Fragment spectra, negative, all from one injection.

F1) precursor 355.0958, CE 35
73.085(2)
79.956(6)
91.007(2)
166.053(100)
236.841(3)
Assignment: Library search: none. Formula candidates: C15H19N2O6S-, score 0.29. RT = 33 s

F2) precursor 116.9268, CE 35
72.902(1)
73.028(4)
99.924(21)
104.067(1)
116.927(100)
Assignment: Likely inorganic or metal-containing ion. (p = 0.65). RT = 40 s

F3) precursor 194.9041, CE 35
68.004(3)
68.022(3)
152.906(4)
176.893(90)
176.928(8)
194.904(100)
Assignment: Likely inorganic or metal-containing ion. (p = 0.65). RT = 27 s

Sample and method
Organism or sample type: Homo sapiens
Acquired on: Thermo Q Exactive Orbitrap
Sample: material: primary NK cells from blood; time: day 3; treatment: IL-2 and IL-15 stimulation
Data set: Primary human and mouse NK cell metabolomics
Accession: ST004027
